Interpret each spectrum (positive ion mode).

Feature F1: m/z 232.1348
* 59.049  13.1 C3H7O+
* 99.987  25.0
* 152.947  7.3
* 155.084  7.0 C12H11+ loss of C2H7NO2
* 173.051  9.1
* 174.091  100.0 C11H12NO+ loss of C3H6O
* 175.094  7.1
* 183.081  13.8 C13H11O+ loss of CH7NO
* 187.064  7.2
* 188.068  8.2
* 188.968  7.6
* 190.086  27.3 C11H12NO2+ loss of C3H6
* 191.057  23.0
* 201.066  12.6
* 203.111  40.0
* 209.070  10.4
* 230.154  9.1
* 232.133  18.6 precursor
Annotation?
Ion C14H18NO2+, likely [M+H]+ of C14H17NO2; structure open. Estimated probability 0.84. Eluted at 1471 s.

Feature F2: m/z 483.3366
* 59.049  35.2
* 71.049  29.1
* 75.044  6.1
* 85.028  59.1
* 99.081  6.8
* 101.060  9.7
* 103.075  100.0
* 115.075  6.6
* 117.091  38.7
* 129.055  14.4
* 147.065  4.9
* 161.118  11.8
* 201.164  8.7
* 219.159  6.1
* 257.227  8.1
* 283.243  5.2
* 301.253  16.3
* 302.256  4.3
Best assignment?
Formula candidates: C27H47O7+ (score 0.60, explains 94%). If right, neutral C27H46O7, [M+H]+. If C27H47O7+: fragments: 301.253 C21H33O+, 257.227 C19H29+, 219.159 C11H23O4+, 201.164 C15H21+, 161.118 C8H17O3+, 147.065 C6H11O4+, 129.055 C6H9O3+, 117.091 C6H13O2+, 115.075 C6H11O2+, 103.075 C5H11O2+, 101.060 C5H9O2+, 99.081 C6H11O+, 85.028 C4H5O2+, 75.044 C3H7O2+, 71.049 C4H7O+, 59.049 C3H7O+. Eluted at 1474 s.

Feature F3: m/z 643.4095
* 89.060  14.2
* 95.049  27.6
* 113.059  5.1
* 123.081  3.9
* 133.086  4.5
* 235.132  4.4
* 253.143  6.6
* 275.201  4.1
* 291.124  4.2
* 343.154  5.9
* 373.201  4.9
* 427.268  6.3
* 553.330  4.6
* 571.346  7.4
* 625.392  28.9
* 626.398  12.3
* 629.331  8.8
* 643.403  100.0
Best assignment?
Losses from the precursor: H2O to 625.392. Fragments with one fitting formula: 89.060 C4H9O2+. Possible markers: 89.060 (polyethylene glycol unit). Eluted at 1479 s.

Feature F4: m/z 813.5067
* 95.049  60.3 C6H7O+
* 125.096  89.6 C8H13O+
* 143.107  28.8 C8H15O2+
* 217.122  19.4 C14H17O2+
* 235.133  67.4 C14H19O3+
* 239.129  26.8 C13H19O4+
* 247.133  23.5 C15H19O3+
* 253.143  100.0 C14H21O4+
* 299.176  80.0
* 347.223  18.5 C21H31O4+
* 369.209  19.6 C23H29O4+
* 387.218  19.2 C23H31O5+
* 405.229  19.1 C23H33O6+
* 465.204  29.3
* 483.214  37.6
* 484.217  18.7
* 487.270  21.9
* 505.280  18.9 C28H41O8+
Which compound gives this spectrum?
Ion C43H73O14+, likely [M+H]+ of C43H72O14; structure open. Estimated probability 0.75. Eluted at 1484 s.

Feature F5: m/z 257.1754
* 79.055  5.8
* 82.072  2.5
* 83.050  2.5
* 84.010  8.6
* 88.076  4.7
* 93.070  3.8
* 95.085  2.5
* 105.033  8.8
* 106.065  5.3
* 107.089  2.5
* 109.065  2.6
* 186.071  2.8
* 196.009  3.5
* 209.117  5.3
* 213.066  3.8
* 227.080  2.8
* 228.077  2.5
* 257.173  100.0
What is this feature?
Fragments with one fitting formula: 109.065 C7H9O+, 106.065 C7H8N+, 93.070 C7H9+, 83.050 C5H7O+, 79.055 C6H7+. Eluted at 1485 s.

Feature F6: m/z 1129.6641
* 125.097  65.8 C8H13O+
* 235.133  30.0 C14H19O3+
* 247.133  36.6 C15H19O3+
* 253.144  43.4 C14H21O4+
* 469.259  32.2 C28H37O6+
* 487.269  52.2 C28H39O7+
* 505.281  42.8 C28H41O8+
* 517.281  31.2 C29H41O8+
* 523.290  91.9
* 524.294  32.5
* 617.371  33.6
* 671.401  94.7 C35H59O12+
* 672.403  38.6
* 723.447  30.0
* 759.468  39.2 C43H67O11+
* 777.478  33.5 C43H69O12+
* 813.500  100.0 C43H73O14+
* 814.505  32.0
Identity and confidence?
Ion C58H97O21+, likely [M+H]+ of C58H96O21; structure open. Estimated probability 0.70. Eluted at 1487 s.
Possible structures for C58H96O21 [M+H]+ (probability): 0.12 Apoptolidin, COCC(CC1OC(O)(C(O)C2CC(OC)C(O)CCC=C(C)C=CC(OC3OC(C)C(OC)C(O)C3O)C(C)C=C(C)C=C(C)C=C(C)C(=O)O2)C(C)C(O)C1C)OC1CC(C)(O)C(OC2CC(OC)C(O)C(C)O2)C(C)O1; 0.05 Isoapoptolidin, COCC(CC1OC(O)(C2OC(=O)C(C)=CC(C)=CC(C)=CC(C)C(OC3OC(C)C(OC)C(O)C3O)C=CC(C)=CCCC(O)C(OC)CC2O)C(C)C(O)C1C)OC1CC(C)(O)C(OC2CC(OC)C(O)C(C)O2)C(C)O1; 0.83 something else

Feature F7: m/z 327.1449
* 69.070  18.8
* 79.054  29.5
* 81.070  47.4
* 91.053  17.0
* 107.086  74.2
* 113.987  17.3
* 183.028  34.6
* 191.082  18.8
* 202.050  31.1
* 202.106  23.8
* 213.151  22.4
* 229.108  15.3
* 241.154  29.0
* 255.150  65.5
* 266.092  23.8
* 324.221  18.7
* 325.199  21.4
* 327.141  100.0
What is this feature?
Fragments with one fitting formula: 107.086 C8H11+, 81.070 C6H9+, 79.054 C6H7+, 69.070 C5H9+. Eluted at 1488 s.

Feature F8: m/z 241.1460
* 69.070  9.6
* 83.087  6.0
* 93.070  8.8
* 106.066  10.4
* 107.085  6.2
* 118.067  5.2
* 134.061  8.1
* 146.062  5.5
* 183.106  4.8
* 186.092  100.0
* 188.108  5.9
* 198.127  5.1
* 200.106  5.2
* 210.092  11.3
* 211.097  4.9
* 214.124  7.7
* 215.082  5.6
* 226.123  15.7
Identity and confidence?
Best ion formula, uncertain: C13H21O4+. This spectrum alone may not be enough to confirm it. Some main peaks are unassigned, so the spectrum may be mixed. Eluted at 1488 s.

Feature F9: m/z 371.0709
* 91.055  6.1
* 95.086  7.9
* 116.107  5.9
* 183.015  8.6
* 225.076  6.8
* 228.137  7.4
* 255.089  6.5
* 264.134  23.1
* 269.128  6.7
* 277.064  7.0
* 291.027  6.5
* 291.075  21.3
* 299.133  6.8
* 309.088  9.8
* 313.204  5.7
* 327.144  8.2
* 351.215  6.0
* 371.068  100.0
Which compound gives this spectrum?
Fragments with one fitting formula: 95.086 C7H11+, 91.055 C7H7+. Possible markers: 91.055 (benzyl or tropylium). Eluted at 1488 s.

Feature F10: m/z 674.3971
* 83.049  14.0 C5H7O+
* 95.049  19.2 C6H7O+
* 105.034  59.3 C7H5O+
* 111.044  22.7 C6H7O2+
* 205.159  16.1 C14H21O+
* 240.124  14.2 C12H18NO4+
* 251.092  91.2 C13H15O5+
* 252.095  14.0
* 356.259  13.8 C23H34NO2+
* 360.291  19.0 C23H38NO2+
* 374.270  44.8 C23H36NO3+
* 388.287  25.7 C24H38NO3+
* 392.280  19.2 C23H38NO4+
* 406.296  100.0 C24H40NO4+
* 407.299  27.9
* 424.306  66.8 C24H42NO5+
* 425.310  19.5
* 516.333  11.9 C30H46NO6+
What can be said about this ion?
Best ion formula, uncertain: C37H56NO10+. Estimated probability 0.59. Eluted at 1492 s.

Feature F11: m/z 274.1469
* 99.987  46.6
* 130.065  40.9 C9H8N+
* 144.082  16.9 C10H10N+
* 148.076  100.0 C9H10NO+
* 170.097  23.0 C12H12N+
* 182.097  25.7 C13H12N+ loss of C3H8O3
* 183.105  18.5 C13H13N+•
* 188.071  16.0 C11H10NO2+ loss of C5H10O
* 190.086  23.7 C11H12NO2+ loss of C5H8O
* 196.077  43.2 C13H10NO+ loss of C3H10O2
* 196.112  19.1 C14H14N+ loss of C2H6O3
* 200.108  33.3 C13H14NO+ loss of C3H6O2
* 204.140  36.6 C13H18NO+ loss of C3H2O2
* 211.988  16.6
* 214.122  23.8 C14H16NO+ loss of C2H4O2
* 215.118  16.6
* 216.104  15.6
* 242.117  42.2 C15H16NO2+ loss of CH4O
Annotation?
Ion C16H20NO3+, likely [M+H]+ of C16H19NO3; structure open. Estimated probability 0.73. Eluted at 1496 s.
Possible structures for C16H19NO3 [M+H]+ (probability): 0.10 Prodolic acid, CCCC1(CC(=O)O)OCCc2c1[nH]c1ccccc21; 0.10 beta-ERYTHROIDINE, COC1C=CC2=CCN3CCC4=C(CC(=O)OC4)C23C1; 0.08 COC1C=CC2=CCN3CCC4=C(C=C(O)OC4)C23C1; 0.07 COC(=O)CCc1ccc2c(c1)NC(=O)C1CCCC21; 0.65 something else

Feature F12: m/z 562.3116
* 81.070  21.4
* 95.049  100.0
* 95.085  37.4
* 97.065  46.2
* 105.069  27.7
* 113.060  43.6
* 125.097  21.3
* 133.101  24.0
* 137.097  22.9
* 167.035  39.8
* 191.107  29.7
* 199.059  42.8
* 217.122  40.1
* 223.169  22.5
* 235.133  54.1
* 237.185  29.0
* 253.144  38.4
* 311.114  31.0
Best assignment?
Fragments with one fitting formula: 133.101 C10H13+, 95.085 C7H11+, 81.070 C6H9+. Eluted at 1497 s.

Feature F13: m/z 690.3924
* 95.049  23.1 C6H7O+
* 121.029  100.0 C7H5O2+
* 122.032  7.0
* 125.096  3.8
* 200.128  6.3 C10H18NO3+
* 240.123  14.6 C12H18NO4+
* 267.087  53.1 C13H15O6+
* 268.088  4.6
* 339.233  4.0 C23H31O2+
* 356.259  8.6 C23H34NO2+
* 360.293  4.5
* 374.271  16.8 C23H36NO3+
* 388.287  5.7 C24H38NO3+
* 389.289  3.6
* 392.278  4.1 C23H38NO4+
* 406.297  35.2 C24H40NO4+
* 407.299  7.7
* 424.306  23.4 C24H42NO5+
What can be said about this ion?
Ion C37H56NO11+, likely [M+H]+ of C37H55NO11; structure open. Estimated probability 0.85. Eluted at 1500 s.

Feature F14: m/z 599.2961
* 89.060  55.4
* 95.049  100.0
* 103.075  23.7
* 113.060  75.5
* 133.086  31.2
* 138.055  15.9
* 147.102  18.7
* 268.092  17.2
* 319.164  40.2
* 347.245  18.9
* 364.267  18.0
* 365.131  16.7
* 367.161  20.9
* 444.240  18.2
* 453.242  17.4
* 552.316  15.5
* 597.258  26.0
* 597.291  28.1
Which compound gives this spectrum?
Fragments with one fitting formula: 89.060 C4H9O2+. Possible markers: 89.060 (polyethylene glycol unit). Eluted at 1501 s.

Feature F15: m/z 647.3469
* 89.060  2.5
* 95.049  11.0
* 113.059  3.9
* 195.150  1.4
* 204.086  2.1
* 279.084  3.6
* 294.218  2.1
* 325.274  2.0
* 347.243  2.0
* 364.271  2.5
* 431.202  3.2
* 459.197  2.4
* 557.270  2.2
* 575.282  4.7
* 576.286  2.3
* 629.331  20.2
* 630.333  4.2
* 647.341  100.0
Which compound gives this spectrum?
Losses from the precursor: H2O to 629.331. Fragments with one fitting formula: 89.060 C4H9O2+. Eluted at 1502 s.

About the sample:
Organism or sample type: Nocardia
Mass spectrometer: maXis
Preparation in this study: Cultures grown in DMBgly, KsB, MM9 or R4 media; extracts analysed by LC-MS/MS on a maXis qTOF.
Sample: strain: IFM0406; medium: MM9
Data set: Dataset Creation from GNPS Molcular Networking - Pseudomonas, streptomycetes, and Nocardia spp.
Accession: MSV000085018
